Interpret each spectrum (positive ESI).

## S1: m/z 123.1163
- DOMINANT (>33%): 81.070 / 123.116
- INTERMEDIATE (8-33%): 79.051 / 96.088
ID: Ion formula probably C9H15+. A better scan would help confirm this. Estimated probability 0.89. Retention time: 214 s.
Peaks: 123.116 C9H15+ (precursor); 81.070 C6H9+ loss of C3H6

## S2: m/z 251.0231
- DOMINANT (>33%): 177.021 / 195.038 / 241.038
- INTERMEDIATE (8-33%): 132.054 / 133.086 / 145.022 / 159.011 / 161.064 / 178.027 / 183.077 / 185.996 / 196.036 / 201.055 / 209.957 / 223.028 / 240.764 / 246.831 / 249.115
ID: Losses from the precursor: CO to 223.028, C2H2O3 to 177.021. Retention time: 85 s.

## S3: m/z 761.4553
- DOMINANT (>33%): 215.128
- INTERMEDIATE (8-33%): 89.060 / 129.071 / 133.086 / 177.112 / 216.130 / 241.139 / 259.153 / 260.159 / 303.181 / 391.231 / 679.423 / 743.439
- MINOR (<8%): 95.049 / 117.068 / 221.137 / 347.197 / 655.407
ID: Ion C35H69O17+, likely [M+H]+ of C35H68O17; structure open. A better scan would help confirm this. Estimated probability 0.76. Retention time: 177 s.
Chance of each structure for C35H68O17 [M+H]+: O=C(O)CCCCCCCC(=O)OCCOCCOCCOCCOCCOCCOCCOCCOCCOCCOCCOCCOCCO (in silico) 0.13; something else 0.87
Peaks: 743.439 C35H67O16+ loss of H2O; 679.423 C34H63O13+ loss of CH6O4; 391.231 C19H35O8+; 347.197 C24H27O2+; 303.181 C15H27O6+; 259.153 C13H23O5+; 221.137 C10H21O5+; 215.128 C11H19O4+; 177.112 C8H17O4+; 133.086 C6H13O3+; 95.049 C6H7O+; 89.060 C4H9O2+

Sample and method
Organism: Homo sapiens
MS platform: maXis
Extract: 90% ethanol
Material: feces (swab extract)
Method: RP C18 LC-MS/MS positive, maXis qTOF
Data set: AMG 500 antibiotics 09222016
